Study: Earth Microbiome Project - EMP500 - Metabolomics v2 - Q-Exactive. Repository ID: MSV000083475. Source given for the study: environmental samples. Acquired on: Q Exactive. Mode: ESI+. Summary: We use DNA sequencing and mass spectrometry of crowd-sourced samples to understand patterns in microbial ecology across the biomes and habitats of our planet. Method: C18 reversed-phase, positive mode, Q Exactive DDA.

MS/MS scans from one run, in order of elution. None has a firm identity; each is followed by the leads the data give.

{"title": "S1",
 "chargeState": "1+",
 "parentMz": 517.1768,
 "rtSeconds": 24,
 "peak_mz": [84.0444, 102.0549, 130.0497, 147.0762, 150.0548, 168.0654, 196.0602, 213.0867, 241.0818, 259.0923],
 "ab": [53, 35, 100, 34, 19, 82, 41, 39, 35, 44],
 "label": ["C4H6NO+", "C4H8NO2+", "C5H8NO3+", "C5H11N2O3+", "C8H8NO2+", "C8H10NO3+", "C9H10NO4+", "C9H13N2O4+", "C10H13N2O5+", "C10H15N2O6+"]}
Assignment: Tentative composition C20H29N4O12+. Confidence 0.80.

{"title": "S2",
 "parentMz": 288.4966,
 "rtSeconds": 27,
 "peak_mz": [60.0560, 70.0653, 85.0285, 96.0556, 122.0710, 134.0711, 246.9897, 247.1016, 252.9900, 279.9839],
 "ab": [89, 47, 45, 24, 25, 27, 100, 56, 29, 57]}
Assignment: Small ions: 85.0285 C4H5O2+, 70.0653 C4H8N+.

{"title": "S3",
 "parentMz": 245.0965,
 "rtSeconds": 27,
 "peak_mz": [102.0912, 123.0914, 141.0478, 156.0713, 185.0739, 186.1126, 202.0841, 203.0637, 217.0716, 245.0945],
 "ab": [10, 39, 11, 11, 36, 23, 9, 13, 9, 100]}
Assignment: Small ions: 123.0914 C7H11N2+, 102.0912 C5H12NO+.

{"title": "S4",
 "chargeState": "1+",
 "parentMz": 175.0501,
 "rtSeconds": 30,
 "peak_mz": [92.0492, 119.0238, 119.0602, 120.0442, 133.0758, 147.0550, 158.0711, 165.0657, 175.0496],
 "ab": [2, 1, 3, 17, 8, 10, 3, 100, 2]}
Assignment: Tentative composition C9H7N2O2+. Much of the strong signal is not assigned to this ion.

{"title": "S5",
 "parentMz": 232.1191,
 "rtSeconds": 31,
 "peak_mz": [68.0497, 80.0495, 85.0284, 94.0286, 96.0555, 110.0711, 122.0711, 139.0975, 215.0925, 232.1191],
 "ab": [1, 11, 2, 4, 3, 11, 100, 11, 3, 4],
 "label": ["", "C5H6N+", "", "", "", "C5H8N3+", "C6H8N3+", "C6H11N4+", "", "C11H14N5O+ precursor"]}
Assignment: Tentatively Nc1ncc(C=CCNC(=O)c2ccc[nH]2)[nH]1 or a related isomer (C11H13N5O, [M+H]+). Confidence 0.52.
Chance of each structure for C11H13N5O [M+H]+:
Nc1ncc(C=CCNC(=O)c2ccc[nH]2)[nH]1 (0.34)
something else (0.66)

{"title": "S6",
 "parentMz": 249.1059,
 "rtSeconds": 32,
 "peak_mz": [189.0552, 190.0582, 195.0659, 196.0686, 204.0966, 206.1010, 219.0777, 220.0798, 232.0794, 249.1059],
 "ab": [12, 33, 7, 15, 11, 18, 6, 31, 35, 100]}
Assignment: Precursor loses NH3 to 232.0794, HNCO to 206.1010.

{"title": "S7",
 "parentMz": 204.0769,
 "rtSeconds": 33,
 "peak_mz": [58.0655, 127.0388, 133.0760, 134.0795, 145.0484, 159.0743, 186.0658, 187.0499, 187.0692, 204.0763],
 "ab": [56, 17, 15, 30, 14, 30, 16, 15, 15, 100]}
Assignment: Ion formula C10H10N3O2+; adduct and structure open. Another ion of the same compound would help confirm this.

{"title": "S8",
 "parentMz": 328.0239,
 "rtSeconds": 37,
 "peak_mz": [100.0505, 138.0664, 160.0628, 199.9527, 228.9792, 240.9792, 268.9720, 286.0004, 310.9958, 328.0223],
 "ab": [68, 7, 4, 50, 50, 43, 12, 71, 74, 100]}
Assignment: Small ions: 138.0664 C6H8N3O+, 100.0505 C3H6N3O+. Ranked ion formulas (unconfirmed): C11H10N3O7S+ (score 0.44, explains 83%).
